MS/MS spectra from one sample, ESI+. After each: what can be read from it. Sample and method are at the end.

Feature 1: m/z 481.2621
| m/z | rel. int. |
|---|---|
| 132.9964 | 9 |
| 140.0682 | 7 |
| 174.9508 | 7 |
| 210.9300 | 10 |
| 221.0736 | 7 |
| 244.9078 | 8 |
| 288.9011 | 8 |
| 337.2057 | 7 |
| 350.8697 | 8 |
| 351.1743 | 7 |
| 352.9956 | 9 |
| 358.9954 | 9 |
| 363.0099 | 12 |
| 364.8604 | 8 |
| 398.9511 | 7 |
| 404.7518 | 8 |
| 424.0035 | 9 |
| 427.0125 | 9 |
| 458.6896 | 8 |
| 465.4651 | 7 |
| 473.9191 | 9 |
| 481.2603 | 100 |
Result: Tentative composition C20H42NaO11+. This ion alone may not settle the call. Observed at 2.6 min.

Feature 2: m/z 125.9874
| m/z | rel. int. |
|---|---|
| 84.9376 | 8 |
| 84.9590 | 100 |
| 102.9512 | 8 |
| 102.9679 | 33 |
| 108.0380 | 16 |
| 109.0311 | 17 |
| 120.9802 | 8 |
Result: Likely inorganic or metal-containing ion. Confidence 0.80. Observed at 2.1 min.

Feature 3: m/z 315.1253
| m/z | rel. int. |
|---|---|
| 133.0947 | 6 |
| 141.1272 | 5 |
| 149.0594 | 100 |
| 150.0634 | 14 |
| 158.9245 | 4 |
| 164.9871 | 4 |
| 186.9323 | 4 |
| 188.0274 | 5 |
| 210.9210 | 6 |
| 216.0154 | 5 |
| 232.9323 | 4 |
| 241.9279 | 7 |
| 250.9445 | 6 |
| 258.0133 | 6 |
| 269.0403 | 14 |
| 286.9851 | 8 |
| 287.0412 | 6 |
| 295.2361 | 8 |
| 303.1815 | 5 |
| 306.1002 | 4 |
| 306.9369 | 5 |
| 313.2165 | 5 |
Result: C18H19O5+; most likely C18H18O5 as [M+H]+. No structure assigned. A better scan would help confirm this. Confidence 0.88. Observed at 0.7 min.
Possible structures for C18H18O5 [M+H]+ (probability): 36% Diethylene glycol dibenzoate, O=C(OCCOCCOC(=O)c1ccccc1)c1ccccc1; 64% other
Annotated peaks: m/z 149.0594 C9H9O2+

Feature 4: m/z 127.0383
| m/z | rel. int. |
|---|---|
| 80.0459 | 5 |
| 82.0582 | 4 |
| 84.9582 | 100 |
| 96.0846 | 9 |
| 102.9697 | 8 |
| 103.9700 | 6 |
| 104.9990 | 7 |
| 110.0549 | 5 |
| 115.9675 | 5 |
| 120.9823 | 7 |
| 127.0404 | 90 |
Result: Likely inorganic or metal-containing ion. Confidence 0.80. Observed at 1.3 min.

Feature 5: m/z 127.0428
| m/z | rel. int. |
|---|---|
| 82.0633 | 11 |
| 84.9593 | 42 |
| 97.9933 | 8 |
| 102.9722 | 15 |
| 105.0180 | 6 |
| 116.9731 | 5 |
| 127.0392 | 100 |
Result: Likely inorganic or metal-containing ion. Confidence 0.80. Observed at 2.2 min.

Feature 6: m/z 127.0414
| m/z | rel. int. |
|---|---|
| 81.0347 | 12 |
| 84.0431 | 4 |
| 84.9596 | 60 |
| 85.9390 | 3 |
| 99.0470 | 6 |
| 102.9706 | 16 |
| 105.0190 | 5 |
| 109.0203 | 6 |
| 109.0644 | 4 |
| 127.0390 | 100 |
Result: Likely inorganic or metal-containing ion. Confidence 0.80. Observed at 0.8 min.

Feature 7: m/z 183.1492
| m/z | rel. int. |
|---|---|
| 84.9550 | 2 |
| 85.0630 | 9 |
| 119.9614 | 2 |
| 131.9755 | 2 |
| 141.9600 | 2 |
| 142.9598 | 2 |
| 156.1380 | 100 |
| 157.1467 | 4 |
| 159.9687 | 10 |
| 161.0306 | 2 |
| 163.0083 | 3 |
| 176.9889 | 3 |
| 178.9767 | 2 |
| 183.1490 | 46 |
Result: C10H19N2O+; most likely C10H18N2O as [M+H]+. No structure assigned. A better scan would help confirm this. Confidence 0.86. Observed at 3.0 min.
Annotated peaks: m/z 156.1380 C9H18NO+ loss of HCN; m/z 183.1490 C10H19N2O+ (precursor)

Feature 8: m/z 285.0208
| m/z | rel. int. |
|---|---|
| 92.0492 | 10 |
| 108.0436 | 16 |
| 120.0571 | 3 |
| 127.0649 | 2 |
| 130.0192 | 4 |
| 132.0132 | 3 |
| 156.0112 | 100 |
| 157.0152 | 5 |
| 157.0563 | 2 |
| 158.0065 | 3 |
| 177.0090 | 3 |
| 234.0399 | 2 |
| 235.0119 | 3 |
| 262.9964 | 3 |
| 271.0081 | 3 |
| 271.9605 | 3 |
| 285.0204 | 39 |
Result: Likely Sulfachloropyridazine, Nc1ccc(S(=O)(=O)Nc2ccc(Cl)nn2)cc1 (C10H9ClN4O2S, [M+H]+). Class: Benzene and substituted derivatives. Confidence 0.87. Observed at 2.6 min.
Possible structures for C10H9ClN4O2S [M+H]+ (probability): 87% Sulfachloropyridazine, Nc1ccc(S(=O)(=O)Nc2ccc(Cl)nn2)cc1; 4% Sulfaclozine, Nc1ccc(S(=O)(=O)Nc2cncc(Cl)n2)cc1; 9% other
Annotated peaks: m/z 92.0492 C6H6N+ (*c1ccc(N)cc1); m/z 108.0436 C6H6NO+; m/z 156.0112 C6H6NO2S+ (*S(=O)(=O)c1ccc(N)cc1); m/z 285.0204 C10H10ClN4O2S+ (precursor)

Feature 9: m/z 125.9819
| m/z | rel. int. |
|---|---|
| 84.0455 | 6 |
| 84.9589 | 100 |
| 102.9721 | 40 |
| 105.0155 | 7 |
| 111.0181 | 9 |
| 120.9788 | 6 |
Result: Unassigned. Observed at 2.5 min.

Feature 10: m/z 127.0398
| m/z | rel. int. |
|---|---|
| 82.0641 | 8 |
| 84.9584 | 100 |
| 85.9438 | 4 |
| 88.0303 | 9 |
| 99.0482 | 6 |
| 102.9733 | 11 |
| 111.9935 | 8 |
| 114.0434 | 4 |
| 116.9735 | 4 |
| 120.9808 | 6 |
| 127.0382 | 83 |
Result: Tentative composition C6H7O3+. A better scan would help confirm this. Much of the strong signal is not assigned to this ion. Observed at 1.6 min.

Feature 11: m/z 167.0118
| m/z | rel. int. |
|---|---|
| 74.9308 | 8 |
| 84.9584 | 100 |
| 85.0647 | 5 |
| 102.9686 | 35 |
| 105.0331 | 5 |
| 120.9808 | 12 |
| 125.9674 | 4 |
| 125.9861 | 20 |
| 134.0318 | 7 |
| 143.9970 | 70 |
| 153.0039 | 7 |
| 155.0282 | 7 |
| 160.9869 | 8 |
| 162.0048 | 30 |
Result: Likely inorganic or metal-containing ion. Confidence 0.80. Observed at 2.9 min.

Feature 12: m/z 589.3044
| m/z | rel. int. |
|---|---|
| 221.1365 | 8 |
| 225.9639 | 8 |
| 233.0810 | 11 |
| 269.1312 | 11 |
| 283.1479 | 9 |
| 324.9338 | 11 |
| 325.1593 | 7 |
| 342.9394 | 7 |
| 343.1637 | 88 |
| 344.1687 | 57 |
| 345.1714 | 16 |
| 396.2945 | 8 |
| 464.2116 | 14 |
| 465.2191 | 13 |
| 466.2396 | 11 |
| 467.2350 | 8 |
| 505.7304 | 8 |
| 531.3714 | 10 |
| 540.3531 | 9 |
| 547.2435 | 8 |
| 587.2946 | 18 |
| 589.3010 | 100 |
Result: Likely C=CC1=C(C)C(CC2=NC(=Cc3[nH]c(CC4NC(=O)C(C)=C4CC)c(C)c3CCC(=O)O)C(CCC(=O)O)=C2C)NC1=O (C33H40N4O6, [M+H]+). Class: Tetrapyrroles and derivatives. Confidence 0.70. Observed at 3.6 min.
Possible structures for C33H40N4O6 [M+H]+ (probability): 70% C=CC1=C(C)C(CC2=NC(=Cc3[nH]c(CC4NC(=O)C(C)=C4CC)c(C)c3CCC(=O)O)C(CCC(=O)O)=C2C)NC1=O; 30% other
Annotated peaks: m/z 269.1312 C21H17+; m/z 283.1479 C22H19+; m/z 325.1593 C24H21O+; m/z 465.2191 C30H29N2O3+; m/z 466.2396 C31H32NO3+; m/z 467.2350 C30H31N2O3+

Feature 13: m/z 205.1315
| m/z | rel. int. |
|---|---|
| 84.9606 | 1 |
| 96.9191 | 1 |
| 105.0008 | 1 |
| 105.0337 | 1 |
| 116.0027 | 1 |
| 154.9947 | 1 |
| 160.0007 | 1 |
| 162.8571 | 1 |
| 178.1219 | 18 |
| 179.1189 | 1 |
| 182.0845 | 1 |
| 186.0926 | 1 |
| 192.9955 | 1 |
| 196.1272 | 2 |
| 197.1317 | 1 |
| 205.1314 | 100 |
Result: The ion is C10H18N2NaO+. A better scan would help confirm this. Observed at 3.0 min.

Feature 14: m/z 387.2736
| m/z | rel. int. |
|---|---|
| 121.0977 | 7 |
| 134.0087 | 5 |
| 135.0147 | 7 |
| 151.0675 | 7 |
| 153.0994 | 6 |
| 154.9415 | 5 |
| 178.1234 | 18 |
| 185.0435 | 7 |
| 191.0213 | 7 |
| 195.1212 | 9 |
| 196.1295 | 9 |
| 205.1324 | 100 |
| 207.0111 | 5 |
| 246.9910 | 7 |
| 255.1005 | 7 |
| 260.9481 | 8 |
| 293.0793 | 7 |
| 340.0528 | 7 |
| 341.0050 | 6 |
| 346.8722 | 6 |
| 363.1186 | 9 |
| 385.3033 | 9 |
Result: The ion is C20H36N4NaO2+. A better scan would help confirm this. Confidence 0.96. Observed at 3.0 min.
Annotated peaks: m/z 153.0994 C6H14N2NaO+; m/z 178.1234 C11H16NO+; m/z 195.1212 C7H16N4NaO+

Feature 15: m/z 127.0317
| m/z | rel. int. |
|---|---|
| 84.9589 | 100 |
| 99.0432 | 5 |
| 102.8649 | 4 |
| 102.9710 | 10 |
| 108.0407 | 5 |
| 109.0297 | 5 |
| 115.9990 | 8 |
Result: Likely inorganic or metal-containing ion. Confidence 0.80. Observed at 1.1 min.

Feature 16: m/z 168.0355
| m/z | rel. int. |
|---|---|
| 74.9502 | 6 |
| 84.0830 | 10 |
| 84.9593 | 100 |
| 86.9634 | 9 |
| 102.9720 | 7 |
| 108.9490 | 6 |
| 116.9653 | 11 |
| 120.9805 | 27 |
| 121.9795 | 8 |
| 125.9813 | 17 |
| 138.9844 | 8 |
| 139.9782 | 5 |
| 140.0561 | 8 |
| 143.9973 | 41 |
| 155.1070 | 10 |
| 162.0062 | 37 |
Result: Likely inorganic or metal-containing ion. Confidence 0.80. Observed at 0.9 min.

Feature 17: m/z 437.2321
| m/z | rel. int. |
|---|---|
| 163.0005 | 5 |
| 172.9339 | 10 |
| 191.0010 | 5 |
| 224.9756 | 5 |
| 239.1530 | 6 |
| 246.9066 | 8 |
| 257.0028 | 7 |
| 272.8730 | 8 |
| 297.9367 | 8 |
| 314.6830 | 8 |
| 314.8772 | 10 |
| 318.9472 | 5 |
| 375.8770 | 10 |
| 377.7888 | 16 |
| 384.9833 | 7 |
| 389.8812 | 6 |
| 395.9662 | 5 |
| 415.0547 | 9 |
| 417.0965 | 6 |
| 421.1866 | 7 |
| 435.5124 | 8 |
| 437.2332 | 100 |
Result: Tentative composition C18H38NaO10+. This ion alone may not settle the call. Observed at 2.4 min.

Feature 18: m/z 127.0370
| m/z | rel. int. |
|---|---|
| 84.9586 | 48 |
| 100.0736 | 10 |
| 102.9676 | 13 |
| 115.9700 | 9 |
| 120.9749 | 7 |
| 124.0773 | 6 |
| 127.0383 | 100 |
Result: Likely inorganic or metal-containing ion. Confidence 0.80. Observed at 1.9 min.

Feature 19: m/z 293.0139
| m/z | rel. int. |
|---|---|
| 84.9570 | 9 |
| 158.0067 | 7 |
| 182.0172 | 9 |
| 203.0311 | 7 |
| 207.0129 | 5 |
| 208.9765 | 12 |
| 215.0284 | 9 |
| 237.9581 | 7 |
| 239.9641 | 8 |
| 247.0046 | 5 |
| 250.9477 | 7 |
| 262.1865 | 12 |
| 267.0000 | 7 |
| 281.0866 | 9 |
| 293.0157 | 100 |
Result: Tentative composition C9H10N4NaO2S2+. A better scan would help confirm this. Observed at 2.2 min.

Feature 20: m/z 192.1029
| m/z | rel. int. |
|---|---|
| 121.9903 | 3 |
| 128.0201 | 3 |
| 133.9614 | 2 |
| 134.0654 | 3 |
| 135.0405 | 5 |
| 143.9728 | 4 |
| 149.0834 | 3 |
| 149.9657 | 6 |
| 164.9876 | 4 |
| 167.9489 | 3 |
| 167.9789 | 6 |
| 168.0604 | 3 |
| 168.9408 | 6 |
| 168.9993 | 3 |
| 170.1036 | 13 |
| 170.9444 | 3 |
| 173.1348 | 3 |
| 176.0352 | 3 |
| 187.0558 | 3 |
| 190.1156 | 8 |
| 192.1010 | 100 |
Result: Tentative composition C11H14NO2+. A better scan would help confirm this. Observed at 2.1 min.

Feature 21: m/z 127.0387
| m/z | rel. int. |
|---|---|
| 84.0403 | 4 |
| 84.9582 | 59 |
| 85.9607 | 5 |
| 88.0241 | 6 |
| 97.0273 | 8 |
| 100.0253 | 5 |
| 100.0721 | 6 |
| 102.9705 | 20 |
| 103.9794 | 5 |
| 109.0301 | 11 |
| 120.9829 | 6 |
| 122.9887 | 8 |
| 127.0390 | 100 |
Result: Tentative composition C6H7O3+. Observed at 0.6 min.

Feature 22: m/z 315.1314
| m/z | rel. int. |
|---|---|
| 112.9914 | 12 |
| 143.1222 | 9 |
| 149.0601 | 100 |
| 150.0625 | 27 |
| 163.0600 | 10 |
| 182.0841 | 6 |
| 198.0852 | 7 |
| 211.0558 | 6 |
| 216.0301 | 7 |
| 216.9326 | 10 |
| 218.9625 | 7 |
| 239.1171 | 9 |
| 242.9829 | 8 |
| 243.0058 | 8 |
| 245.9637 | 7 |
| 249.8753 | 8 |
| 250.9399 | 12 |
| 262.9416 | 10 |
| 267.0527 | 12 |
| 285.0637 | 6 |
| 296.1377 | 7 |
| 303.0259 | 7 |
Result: C17H19N2O4+; most likely C17H18N2O4 as [M+H]+. No structure assigned. A better scan would help confirm this. Confidence 0.76. Observed at 3.5 min.
Annotated peaks: m/z 149.0601 C9H9O2+; m/z 216.0301 C11H6NO4+ loss of C6H13N; m/z 239.1171 C15H15N2O+ loss of C2H4O3

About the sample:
Source: Homo sapiens
Acquired on: impact
Preparation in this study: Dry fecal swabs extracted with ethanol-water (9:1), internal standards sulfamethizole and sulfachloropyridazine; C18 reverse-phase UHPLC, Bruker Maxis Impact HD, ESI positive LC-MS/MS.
Sample: time: day 24; clinical group: healthy; material: feces; method: C18 reverse phase, ESI positive, Maxis Impact HD; extract: ethanol-water (9:1)
Study: Malawi Legume Study
MassIVE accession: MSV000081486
